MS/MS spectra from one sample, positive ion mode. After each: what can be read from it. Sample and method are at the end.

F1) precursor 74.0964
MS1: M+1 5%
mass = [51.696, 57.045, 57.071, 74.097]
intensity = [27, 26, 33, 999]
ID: Composition C4H12N+; not identified further. This scan alone may not settle the call. Retention 49 s. Energy setting: 53.

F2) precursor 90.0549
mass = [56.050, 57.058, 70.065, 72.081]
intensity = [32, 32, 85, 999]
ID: Composition C3H8NO2+; not identified further. Much of the strong signal is not assigned to this ion. The spectrum may be mixed. Retention 50 s. Energy setting: 53.

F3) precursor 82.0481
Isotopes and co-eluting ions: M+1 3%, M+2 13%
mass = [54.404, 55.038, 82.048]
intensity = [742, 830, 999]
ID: Composition C4H5N2+; not identified further. What was isolated is the M+1 isotope of that ion. Retention 50 s. Energy setting: 53.

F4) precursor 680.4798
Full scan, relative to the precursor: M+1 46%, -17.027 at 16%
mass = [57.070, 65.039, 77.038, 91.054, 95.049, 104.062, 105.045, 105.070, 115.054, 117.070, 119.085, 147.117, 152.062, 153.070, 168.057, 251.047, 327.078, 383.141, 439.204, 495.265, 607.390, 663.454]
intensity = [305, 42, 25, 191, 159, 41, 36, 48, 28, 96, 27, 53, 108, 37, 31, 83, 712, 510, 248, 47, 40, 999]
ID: [M+NH4]+ of C42H63O4P; probably Tris(2,4-di-tert-butylphenyl)phosphate, CC(C)(C)c1ccc(OP(=O)(Oc2ccc(C(C)(C)C)cc2C(C)(C)C)Oc2ccc(C(C)(C)C)cc2C(C)(C)C)c(C(C)(C)C)c1 or a near isomer. Likely class: Organic phosphoric acids and derivatives. Confidence 0.71. Retention 52 s. Energy setting: 53.
Peak assignments: m/z 57.070 C4H9+ | m/z 65.039 C5H5+ | m/z 91.054 C7H7+ | m/z 95.049 C6H7O+ | m/z 105.070 C8H9+ | m/z 117.070 C9H9+ | m/z 147.117 C11H15+ | m/z 251.047 C12H12O4P+ | m/z 327.078 C18H16O4P+ | m/z 383.141 C22H24O4P+ | m/z 439.204 C26H32O4P+ | m/z 495.265 C30H40O4P+ | m/z 663.454 C42H64O4P+
Possible structures for C42H63O4P [M+NH4]+ (probability): Tris(2,4-di-tert-butylphenyl)phosphate, CC(C)(C)c1ccc(OP(=O)(Oc2ccc(C(C)(C)C)cc2C(C)(C)C)Oc2ccc(C(C)(C)C)cc2C(C)(C)C)c(C(C)(C)C)c1 (0.34) | tris(3,5-ditert-butylphenyl) phosphate, CC(C)(C)c1cc(OP(=O)(Oc2cc(C(C)(C)C)cc(C(C)(C)C)c2)Oc2cc(C(C)(C)C)cc(C(C)(C)C)c2)cc(C(C)(C)C)c1 (0.06) | tris[4-(2,4,4-trimethylpentan-2-yl)phenyl] phosphate, CC(C)(C)CC(C)(C)c1ccc(OP(=O)(Oc2ccc(C(C)(C)CC(C)(C)C)cc2)Oc2ccc(C(C)(C)CC(C)(C)C)cc2)cc1 (0.05) | tris(3,4-ditert-butylphenyl) phosphate, CC(C)(C)c1ccc(OP(=O)(Oc2ccc(C(C)(C)C)c(C(C)(C)C)c2)Oc2ccc(C(C)(C)C)c(C(C)(C)C)c2)cc1C(C)(C)C (0.03) | other (0.52)

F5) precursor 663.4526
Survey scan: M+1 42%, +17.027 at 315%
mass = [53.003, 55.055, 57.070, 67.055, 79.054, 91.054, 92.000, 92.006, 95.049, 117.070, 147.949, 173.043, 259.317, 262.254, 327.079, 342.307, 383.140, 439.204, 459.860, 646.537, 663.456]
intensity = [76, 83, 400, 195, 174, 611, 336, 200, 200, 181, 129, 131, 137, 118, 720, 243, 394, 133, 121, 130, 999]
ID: Ion C42H64O4P+, likely [M+H]+ of C42H63O4P; structure open. Likely class: Organic phosphoric acids and derivatives. This scan alone may not settle the call. Confidence 0.84. Retention 55 s. Energy setting: 53.
Peak assignments: m/z 53.003 C3HO+ | m/z 55.055 C4H7+ | m/z 57.070 C4H9+ | m/z 67.055 C5H7+ | m/z 79.054 C6H7+ | m/z 91.054 C7H7+ | m/z 95.049 C6H7O+ | m/z 117.070 C9H9+ | m/z 327.079 C18H16O4P+ | m/z 383.140 C22H24O4P+ | m/z 439.204 C26H32O4P+ | m/z 663.456 C42H64O4P+ (precursor)
Possible structures for C42H63O4P [M+H]+ (probability): Tris(2,4-di-tert-butylphenyl)phosphate, CC(C)(C)c1ccc(OP(=O)(Oc2ccc(C(C)(C)C)cc2C(C)(C)C)Oc2ccc(C(C)(C)C)cc2C(C)(C)C)c(C(C)(C)C)c1 (0.20) | tris(3,4-ditert-butylphenyl) phosphate, CC(C)(C)c1ccc(OP(=O)(Oc2ccc(C(C)(C)C)c(C(C)(C)C)c2)Oc2ccc(C(C)(C)C)c(C(C)(C)C)c2)cc1C(C)(C)C (0.03) | tris[4-(2,4,4-trimethylpentan-2-yl)phenyl] phosphate, CC(C)(C)CC(C)(C)c1ccc(OP(=O)(Oc2ccc(C(C)(C)CC(C)(C)C)cc2)Oc2ccc(C(C)(C)CC(C)(C)C)cc2)cc1 (0.03) | other (0.74)

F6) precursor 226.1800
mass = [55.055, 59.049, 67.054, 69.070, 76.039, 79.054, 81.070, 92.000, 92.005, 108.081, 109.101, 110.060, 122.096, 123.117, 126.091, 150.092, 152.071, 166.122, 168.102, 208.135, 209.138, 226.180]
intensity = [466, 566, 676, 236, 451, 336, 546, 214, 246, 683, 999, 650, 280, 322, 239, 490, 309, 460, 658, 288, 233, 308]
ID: Ion C13H24NO2+, likely [M+H]+ of C13H23NO2; structure open. Confidence 0.70. The spectrum may be mixed. Retention 59 s. Energy setting: 53.
Peak assignments: m/z 55.055 C4H7+ | m/z 59.049 C3H7O+ | m/z 67.054 C5H7+ | m/z 69.070 C5H9+ | m/z 76.039 C2H6NO2+ | m/z 79.054 C6H7+ | m/z 81.070 C6H9+ | m/z 108.081 C7H10N+ | m/z 109.101 C8H13+ | m/z 110.060 C6H8NO+ | m/z 122.096 C8H12N+ | m/z 123.117 C9H15+ | m/z 126.091 C7H12NO+ | m/z 166.122 C10H16NO+ | m/z 168.102 C9H14NO2+ | m/z 226.180 C13H24NO2+ (precursor)

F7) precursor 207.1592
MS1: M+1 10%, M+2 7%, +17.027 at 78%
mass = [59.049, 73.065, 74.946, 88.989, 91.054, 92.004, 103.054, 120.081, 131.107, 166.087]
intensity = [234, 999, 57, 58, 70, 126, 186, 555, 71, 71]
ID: By mass alone: 131.107 C7H15O2+, 120.081 C8H10N+, 73.065 C4H9O+, 59.049 C3H7O+. Possible markers: 120.081 (phenylalanine immonium). Retention 59 s. Energy setting: 53.

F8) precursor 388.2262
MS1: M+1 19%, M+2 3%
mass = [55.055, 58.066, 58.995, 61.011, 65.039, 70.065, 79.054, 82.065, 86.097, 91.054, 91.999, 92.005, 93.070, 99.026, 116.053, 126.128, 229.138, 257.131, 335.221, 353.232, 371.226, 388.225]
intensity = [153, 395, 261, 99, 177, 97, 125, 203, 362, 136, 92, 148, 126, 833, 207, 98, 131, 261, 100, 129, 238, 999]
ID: Formula candidates: C18H34N3O4S+ (90% of fragment height). Top candidate: [M+H]+ of C18H33N3O4S. Assuming C18H34N3O4S+: peaks explained: 257.131 C12H21N2O2S+, 229.138 C11H21N2OS+, 126.128 C8H16N+, 116.053 C5H10NS+, 99.026 C5H7S+, 93.070 C7H9+, 91.054 C7H7+, 86.097 C5H12N+, 82.065 C5H8N+, 79.054 C6H7+, 70.065 C4H8N+, 65.039 C5H5+, 61.011 C2H5S+, 58.995 C2H3S+, 58.066 C3H8N+, 55.055 C4H7+. Retention 60 s. Energy setting: 53.

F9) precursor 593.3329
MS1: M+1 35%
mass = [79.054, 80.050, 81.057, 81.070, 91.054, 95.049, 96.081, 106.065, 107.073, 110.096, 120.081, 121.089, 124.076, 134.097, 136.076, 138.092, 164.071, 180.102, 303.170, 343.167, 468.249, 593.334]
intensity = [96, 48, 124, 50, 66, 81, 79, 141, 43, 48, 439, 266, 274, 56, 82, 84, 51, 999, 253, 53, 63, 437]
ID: Tentatively Urobilinogen, CCC1=C(C)C(Cc2[nH]c(Cc3[nH]c(CC4NC(=O)C(C)=C4CC)c(C)c3CCC(=O)O)c(CCC(=O)O)c2C)NC1=O (C33H44N4O6, [M+H]+). Likely class: Tetrapyrroles and derivatives. Confidence 0.52. Retention 60 s. Energy setting: 53.
Peak assignments: m/z 79.054 C6H7+ | m/z 80.050 C5H6N+ | m/z 81.070 C6H9+ | m/z 91.054 C7H7+ | m/z 95.049 C6H7O+ | m/z 96.081 C6H10N+ | m/z 106.065 C7H8N+ | m/z 110.096 C7H12N+ | m/z 120.081 C8H10N+ | m/z 121.089 C8H11N+• | m/z 124.076 C7H10NO+ | m/z 134.097 C9H12N+ | m/z 136.076 C8H10NO+ | m/z 138.092 C8H12NO+ | m/z 164.071 C9H10NO2+ | m/z 180.102 C10H14NO2+ | m/z 303.170 C17H23N2O3+ | m/z 468.249 C26H34N3O5+ | m/z 593.334 C33H45N4O6+ (precursor)
Possible structures for C33H44N4O6 [M+H]+ (probability): Urobilinogen, CCC1=C(C)C(Cc2[nH]c(Cc3[nH]c(CC4NC(=O)C(C)=C4CC)c(C)c3CCC(=O)O)c(CCC(=O)O)c2C)NC1=O (0.52) | CCC1=C(C)C(Cc2[nH]c(Cc3[nH]c(CC4NC(=O)C(CC)=C4C)c(C)c3CCC(=O)O)c(CCC(=O)O)c2C)NC1=O (0.07) | other (0.41)

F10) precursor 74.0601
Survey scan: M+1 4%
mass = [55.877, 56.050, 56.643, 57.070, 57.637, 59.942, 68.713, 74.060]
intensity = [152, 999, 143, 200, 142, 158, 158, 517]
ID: Ion C3H8NO+, likely [M+H]+ of C3H7NO; structure open. Confidence 0.82. Retention 63 s. Energy setting: 53.
Peak assignments: m/z 56.050 C3H6N+ | m/z 74.060 C3H8NO+ (precursor)
Possible structures for C3H7NO [M+H]+ (probability): Acetone oxime, CC(C)=NO (0.26) | 2-aminoprop-2-en-1-ol, C=C(N)CO (0.04) | 2-methylaziridin-2-ol, CC1(O)CN1 (0.03) | other (0.67)

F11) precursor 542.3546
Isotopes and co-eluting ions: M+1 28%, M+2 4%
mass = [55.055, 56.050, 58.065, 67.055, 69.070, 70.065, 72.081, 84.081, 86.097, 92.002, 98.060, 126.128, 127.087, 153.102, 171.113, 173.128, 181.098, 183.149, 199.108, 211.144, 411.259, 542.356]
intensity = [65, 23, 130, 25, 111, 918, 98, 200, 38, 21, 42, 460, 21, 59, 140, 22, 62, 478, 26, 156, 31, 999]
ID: Ion C26H48N5O7+, likely [M+H]+ of C26H47N5O7; structure open. Confidence 0.75. Retention 66 s. Energy setting: 53.
Peak assignments: m/z 55.055 C4H7+ | m/z 58.065 C3H8N+ | m/z 69.070 C5H9+ | m/z 70.065 C4H8N+ | m/z 72.081 C4H10N+ | m/z 84.081 C5H10N+ | m/z 86.097 C5H12N+ | m/z 98.060 C5H8NO+ | m/z 126.128 C8H16N+ | m/z 153.102 C8H13N2O+ | m/z 171.113 C8H15N2O2+ | m/z 181.098 C9H13N2O2+ | m/z 183.149 C10H19N2O+ | m/z 211.144 C11H19N2O2+ | m/z 542.356 C26H48N5O7+ (precursor)

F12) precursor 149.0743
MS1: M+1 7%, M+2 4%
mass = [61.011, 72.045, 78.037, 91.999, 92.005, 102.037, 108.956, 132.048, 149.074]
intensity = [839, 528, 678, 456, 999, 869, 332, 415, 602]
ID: Composition C5H13N2OS+; not identified further. Likely class: Carboxylic acids and derivatives. Confidence 1.00. Retention 66 s. Energy setting: 53.
Peak assignments: m/z 61.011 C2H5S+ | m/z 72.045 C3H6NO+ | m/z 78.037 C2H8NS+ | m/z 102.037 C4H8NS+ | m/z 132.048 C5H10NOS+ | m/z 149.074 C5H13N2OS+ (precursor)

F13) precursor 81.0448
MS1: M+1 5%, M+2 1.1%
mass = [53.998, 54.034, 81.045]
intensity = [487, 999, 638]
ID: Ion C4H5N2+, likely [M+H]+ of C4H4N2; structure open. Confidence 0.88. Retention 69 s. Energy setting: 53.
Peak assignments: m/z 54.034 C3H4N+ | m/z 81.045 C4H5N2+ (precursor)
Possible structures for C4H4N2 [M+H]+ (probability): Pyrimidine, c1cncnc1 (0.29) | Pyridazine, c1ccnnc1 (0.07) | Pyrazine, c1cnccn1 (0.07) | other (0.57)

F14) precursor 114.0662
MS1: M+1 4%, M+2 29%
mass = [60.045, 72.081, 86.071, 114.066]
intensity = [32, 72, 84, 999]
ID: Ion C4H8N3O+, likely [M+H]+ of C4H7N3O; structure open. Confidence 0.84. Retention 69 s. Energy setting: 53.
Peak assignments: m/z 60.045 C2H6NO+ | m/z 86.071 C3H8N3+ | m/z 114.066 C4H8N3O+ (precursor)
Possible structures for C4H7N3O [M+H]+ (probability): Creatinine, CN1CC(=O)NC1=N (0.27) | other (0.73)

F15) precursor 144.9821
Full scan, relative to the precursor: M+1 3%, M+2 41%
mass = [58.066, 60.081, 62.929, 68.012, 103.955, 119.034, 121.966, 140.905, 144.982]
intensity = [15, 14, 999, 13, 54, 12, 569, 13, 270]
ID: Reads as inorganic or metal-containing ion. Confidence 0.80. Retention 70 s. Energy setting: 53.

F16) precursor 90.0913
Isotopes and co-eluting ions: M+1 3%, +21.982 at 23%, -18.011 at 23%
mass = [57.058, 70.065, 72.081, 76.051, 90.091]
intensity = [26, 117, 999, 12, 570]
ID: Likely Dimethylethanolamine, CN(C)CCO (C4H11NO, [M+H]+). Likely class: Organonitrogen compounds. Confidence 0.77. Retention 70 s. Energy setting: 53.
Peak assignments: m/z 72.081 C4H10N+ | m/z 90.091 C4H12NO+ (precursor)
Possible structures for C4H11NO [M+H]+ (probability): Dimethylethanolamine, CN(C)CCO (0.77) | other (0.23)

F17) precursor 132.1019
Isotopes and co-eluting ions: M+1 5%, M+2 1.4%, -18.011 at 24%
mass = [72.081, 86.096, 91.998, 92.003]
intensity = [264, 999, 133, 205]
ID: Ion C6H14NO2+, likely [M+H]+ of C6H13NO2; structure open. Likely class: Carboxylic acids and derivatives. Confidence 0.77. Retention 70 s. Energy setting: 53.
Peak assignments: m/z 72.081 C4H10N+ | m/z 86.096 C5H12N+
Possible structures for C6H13NO2 [M+H]+ (probability): Isoleucine, CCC(C)C(N)C(=O)O (0.27) | Leucine, CC(C)CC(N)C(=O)O (0.06) | other (0.67)

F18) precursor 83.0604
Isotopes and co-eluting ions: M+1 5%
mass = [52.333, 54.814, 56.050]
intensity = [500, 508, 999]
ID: Composition C4H7N2+; not identified further. This scan alone may not settle the call. Much of the strong signal is not assigned to this ion. Retention 72 s. Energy setting: 53.

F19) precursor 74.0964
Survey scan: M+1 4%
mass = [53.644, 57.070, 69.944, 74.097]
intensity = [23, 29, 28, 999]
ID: Composition C4H12N+; not identified further. This scan alone may not settle the call. Retention 73 s. Energy setting: 53.

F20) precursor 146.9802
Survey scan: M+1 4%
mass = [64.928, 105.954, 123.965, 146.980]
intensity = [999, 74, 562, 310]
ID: Reads as inorganic or metal-containing ion. Confidence 0.80. Retention 73 s. Energy setting: 53.

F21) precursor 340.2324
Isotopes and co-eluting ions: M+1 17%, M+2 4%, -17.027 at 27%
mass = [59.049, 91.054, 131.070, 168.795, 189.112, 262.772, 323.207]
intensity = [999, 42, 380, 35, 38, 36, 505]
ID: Ion C15H34NO7+, likely [M+NH4]+ of C15H30O7; structure open. Likely class: Organooxygen compounds. This scan alone may not settle the call. Confidence 0.93. Retention 76 s. Energy setting: 53.
Peak assignments: m/z 59.049 C3H7O+ | m/z 91.054 C7H7+ | m/z 131.070 C6H11O3+ | m/z 323.207 C15H31O7+
Possible structures for C15H30O7 [M+NH4]+ (probability): CC(O)COC(C)COC(C)COC(C)COC(C)C(=O)O (in silico) (0.15) | other (0.85)

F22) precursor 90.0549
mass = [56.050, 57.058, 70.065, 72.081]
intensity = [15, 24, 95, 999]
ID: Composition C3H8NO2+; not identified further. Much of the strong signal is not assigned to this ion. The spectrum may be mixed. Retention 76 s. Energy setting: 53.

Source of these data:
Organism: Mus musculus
Mass spectrometer: Thermo Q Exactive Orbitrap
Material: duodenum intestinal content
Time: 4 h after injection
Treatment: intracerebroventricular leptin
Dose: 3 µg per mouse
Sample: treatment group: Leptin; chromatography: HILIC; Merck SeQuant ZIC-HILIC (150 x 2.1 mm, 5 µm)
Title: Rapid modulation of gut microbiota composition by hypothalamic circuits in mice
